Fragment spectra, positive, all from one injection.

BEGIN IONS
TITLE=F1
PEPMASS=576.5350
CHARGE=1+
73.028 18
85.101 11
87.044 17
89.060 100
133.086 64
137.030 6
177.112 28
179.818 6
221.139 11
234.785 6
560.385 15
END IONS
Fragments with one fitting formula: 89.060 C4H9O2+, 87.044 C4H7O2+, 73.028 C3H5O2+. Possible markers: 89.060 (polyethylene glycol unit). Formula: undetermined. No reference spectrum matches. RT 549 s. Collision energy 35.

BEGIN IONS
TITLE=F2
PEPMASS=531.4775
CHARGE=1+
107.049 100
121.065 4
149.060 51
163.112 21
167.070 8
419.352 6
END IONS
[M+H]+ of C35H62O3; probably Irganox 1076, CCCCCCCCCCCCCCCCCCOC(=O)CCc1cc(C(C)(C)C)c(O)c(C(C)(C)C)c1 or a near isomer. Likely class: Fatty Acyls. RT 549 s. Collision energy 35.
Candidates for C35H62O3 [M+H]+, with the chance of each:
Irganox 1076, CCCCCCCCCCCCCCCCCCOC(=O)CCc1cc(C(C)(C)C)c(O)c(C(C)(C)C)c1: 0.76
octadecyl 3-[3,5-di(butan-2-yl)-4-hydroxyphenyl]propanoate, CCCCCCCCCCCCCCCCCCOC(=O)CCc1cc(C(C)CC)c(O)c(C(C)CC)c1: 0.04
none of these: 0.20

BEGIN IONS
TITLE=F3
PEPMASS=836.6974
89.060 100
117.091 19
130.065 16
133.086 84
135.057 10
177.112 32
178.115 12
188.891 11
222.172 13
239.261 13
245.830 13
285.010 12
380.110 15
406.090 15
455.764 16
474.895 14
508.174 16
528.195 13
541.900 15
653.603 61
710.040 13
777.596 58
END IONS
Fragments with one fitting formula: 130.065 C9H8N+, 117.091 C6H13O2+, 89.060 C4H9O2+. Possible markers: 130.065 (indole methylene), 89.060 (polyethylene glycol unit). Formula: undetermined. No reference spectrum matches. The spectrum may be mixed. RT 550 s. Collision energy 35.

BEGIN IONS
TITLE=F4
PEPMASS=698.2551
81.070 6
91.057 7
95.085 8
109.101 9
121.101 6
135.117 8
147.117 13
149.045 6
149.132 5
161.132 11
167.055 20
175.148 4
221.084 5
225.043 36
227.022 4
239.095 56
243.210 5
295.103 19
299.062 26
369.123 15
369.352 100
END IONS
Fragments with one fitting formula: 161.132 C12H17+, 147.117 C11H15+, 109.101 C8H13+. Formula: undetermined. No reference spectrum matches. The spectrum may be mixed. RT 551 s. Collision energy 35.

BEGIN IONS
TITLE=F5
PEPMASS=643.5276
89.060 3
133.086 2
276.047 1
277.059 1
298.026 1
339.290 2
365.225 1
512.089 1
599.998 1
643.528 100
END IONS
The ion is C39H72NaO5+. This ion alone may not settle the call. RT 552 s. Collision energy 35.

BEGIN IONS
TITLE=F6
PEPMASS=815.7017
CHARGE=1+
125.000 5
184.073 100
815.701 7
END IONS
Likely formula C47H95N2O6P ([M+H]+, ion C47H96N2O6P+). Likely class: Sphingolipids. RT 552 s. Collision energy 35.

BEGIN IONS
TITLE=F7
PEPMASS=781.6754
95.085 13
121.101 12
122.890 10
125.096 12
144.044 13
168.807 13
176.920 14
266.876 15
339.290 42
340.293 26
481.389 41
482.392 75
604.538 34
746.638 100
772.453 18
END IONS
Losses from the precursor: H2O + NH3 to 746.638. Likely formula C47H86O7 ([M+NH4]+, ion C47H90NO7+). Likely class: Glycerolipids. What was isolated is the M+1 isotope of that ion. RT 552 s. Collision energy 35.

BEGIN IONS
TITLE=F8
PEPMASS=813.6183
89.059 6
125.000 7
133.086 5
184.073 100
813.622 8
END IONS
Fragments with one fitting formula: 89.059 C4H9O2+. Formula: undetermined. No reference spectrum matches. The spectrum may be mixed. RT 553 s. Collision energy 35.

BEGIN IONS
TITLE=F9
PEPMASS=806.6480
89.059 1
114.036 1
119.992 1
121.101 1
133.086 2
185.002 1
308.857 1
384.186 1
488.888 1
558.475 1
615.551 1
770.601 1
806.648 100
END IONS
The ion is C46H89NNaO8+. This ion alone may not settle the call. The spectrum may be mixed. RT 553 s. Collision energy 35.

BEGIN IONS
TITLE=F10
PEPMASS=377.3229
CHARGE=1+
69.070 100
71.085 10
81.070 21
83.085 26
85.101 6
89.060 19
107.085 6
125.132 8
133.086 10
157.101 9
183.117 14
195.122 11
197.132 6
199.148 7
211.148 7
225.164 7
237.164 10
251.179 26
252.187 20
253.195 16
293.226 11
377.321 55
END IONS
Fragments with one fitting formula: 83.085 C6H11+, 81.070 C6H9+, 69.070 C5H9+. Formula: undetermined. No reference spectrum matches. RT 553 s. Collision energy 35.

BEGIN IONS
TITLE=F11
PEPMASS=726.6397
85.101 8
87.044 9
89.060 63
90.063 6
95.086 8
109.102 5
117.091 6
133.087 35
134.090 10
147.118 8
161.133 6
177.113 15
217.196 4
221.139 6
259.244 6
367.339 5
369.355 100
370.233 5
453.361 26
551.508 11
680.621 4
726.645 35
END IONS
Fragments with one fitting formula: 95.086 C7H11+, 89.060 C4H9O2+, 87.044 C4H7O2+. Possible markers: 89.060 (polyethylene glycol unit). Formula: undetermined. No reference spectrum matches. The spectrum may be mixed. RT 554 s. Collision energy 35.

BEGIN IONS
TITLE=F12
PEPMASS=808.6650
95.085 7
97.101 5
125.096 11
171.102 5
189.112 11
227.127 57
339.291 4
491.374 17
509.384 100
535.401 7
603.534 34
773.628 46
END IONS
Losses from the precursor: H2O + NH3 to 773.628. Ion formula probably C48H90NO8+. RT 554 s. Collision energy 35.

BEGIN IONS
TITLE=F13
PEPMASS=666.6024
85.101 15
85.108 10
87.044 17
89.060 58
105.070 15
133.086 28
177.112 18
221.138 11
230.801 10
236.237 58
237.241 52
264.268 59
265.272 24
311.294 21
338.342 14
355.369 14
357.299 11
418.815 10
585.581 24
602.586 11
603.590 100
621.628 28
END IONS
The ion is C41H80NO5+. Likely class: Glycerolipids. This scan alone may not settle the call. The spectrum may be mixed. RT 554 s. Collision energy 35.

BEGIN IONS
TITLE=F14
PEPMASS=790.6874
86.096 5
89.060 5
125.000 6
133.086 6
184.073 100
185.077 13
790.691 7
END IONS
[M+H]+ of SM 40:0;O2, C45H93N2O6P. What was isolated is the M+1 isotope of that ion. The spectrum may be mixed. RT 555 s. Collision energy 35.

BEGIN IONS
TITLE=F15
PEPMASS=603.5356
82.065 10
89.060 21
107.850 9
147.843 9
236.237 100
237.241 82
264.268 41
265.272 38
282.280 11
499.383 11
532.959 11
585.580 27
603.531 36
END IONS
The ion is C39H71O4+. This scan alone may not settle the call. Much of the strong signal is not assigned to this ion. The spectrum may be mixed. RT 555 s. Collision energy 35.

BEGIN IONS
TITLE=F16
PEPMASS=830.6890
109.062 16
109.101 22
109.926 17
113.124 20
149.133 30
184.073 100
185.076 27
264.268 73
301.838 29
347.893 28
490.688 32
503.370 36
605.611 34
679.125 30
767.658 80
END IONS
Fragments with one fitting formula: 149.133 C11H17+, 109.101 C8H13+. Formula: undetermined. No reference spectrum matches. RT 556 s. Collision energy 35.

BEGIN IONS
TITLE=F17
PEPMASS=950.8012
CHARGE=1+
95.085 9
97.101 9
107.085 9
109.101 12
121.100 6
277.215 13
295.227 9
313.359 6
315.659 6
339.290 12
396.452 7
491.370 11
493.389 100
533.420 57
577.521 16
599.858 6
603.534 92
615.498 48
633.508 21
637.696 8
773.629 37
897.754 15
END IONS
Ion formula probably C57H108NO9+. RT 557 s. Collision energy 35.

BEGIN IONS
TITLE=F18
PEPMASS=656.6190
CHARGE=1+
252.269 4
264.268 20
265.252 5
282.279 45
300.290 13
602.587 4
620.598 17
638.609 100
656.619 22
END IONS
Losses from the precursor: H2O to 638.609, 2 H2O to 620.598. Tentatively the lipid Cer 40:0;O4 (C40H81NO5, [M+H]+). RT 560 s. Collision energy 35.

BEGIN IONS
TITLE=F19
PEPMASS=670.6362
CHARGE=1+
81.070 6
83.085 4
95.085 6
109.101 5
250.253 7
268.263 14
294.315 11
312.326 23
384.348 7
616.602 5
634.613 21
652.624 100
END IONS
Losses from the precursor: H2O to 652.624, 2 H2O to 634.613. Tentatively the lipid Cer 41:0;O4 (C41H83NO5, [M+H]+). RT 560 s. Collision energy 35.

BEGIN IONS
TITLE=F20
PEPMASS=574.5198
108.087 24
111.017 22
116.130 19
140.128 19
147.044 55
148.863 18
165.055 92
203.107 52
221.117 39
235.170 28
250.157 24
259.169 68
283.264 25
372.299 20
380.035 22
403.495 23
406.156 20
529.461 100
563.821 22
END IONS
Losses from the precursor: C2H7N to 529.461. Ion formula probably C37H68NO3+. RT 560 s. Collision energy 35.
Candidates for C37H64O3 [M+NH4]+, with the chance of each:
CCCCCCCCCOC(=O)OC1CCC2(C)C(=CCC3C2CCC2(C)C(C(C)CCCC(C)C)CCC32)C1: 0.08
octacosyl 3-(4-hydroxyphenyl)prop-2-enoate, CCCCCCCCCCCCCCCCCCCCCCCCCCCCOC(=O)C=Cc1ccc(O)cc1: 0.05
CCCCCCCCCCCCCOC(=O)CCC(C)C1CCC2C3CC=C4CC(O)CCC4(C)C3CCC12C: 0.03
none of these: 0.84

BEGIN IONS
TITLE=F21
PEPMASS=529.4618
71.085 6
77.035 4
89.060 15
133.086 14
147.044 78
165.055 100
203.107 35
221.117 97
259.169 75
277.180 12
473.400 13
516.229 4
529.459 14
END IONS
[M+H]+ of C35H60O3; a weak lead is CCCCCCCCCCCCCCCCCCOC(=O)C=Cc1cc(C(C)(C)C)c(O)c(C(C)(C)C)c1 or something close to it. Likely class: Fatty Acyls. RT 561 s. Collision energy 35.
Candidates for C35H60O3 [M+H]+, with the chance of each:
CCCCCCCCCCCCCCCCCCOC(=O)C=Cc1cc(C(C)(C)C)c(O)c(C(C)(C)C)c1: 0.69
none of these: 0.31

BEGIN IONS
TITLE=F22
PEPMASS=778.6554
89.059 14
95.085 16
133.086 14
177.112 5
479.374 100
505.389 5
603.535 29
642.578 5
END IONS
Ion formula probably C47H88NO7+. The spectrum may be mixed. RT 561 s. Collision energy 35.

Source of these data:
Source: Homo sapiens
MS platform: Obitrap ID-X Tribrid
Time: 834 days post-mortem
Decomposition stage: Skeletonised
Material: tibial bone
Method: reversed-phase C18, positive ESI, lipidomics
Clinical group: deceased body donor
Dataset: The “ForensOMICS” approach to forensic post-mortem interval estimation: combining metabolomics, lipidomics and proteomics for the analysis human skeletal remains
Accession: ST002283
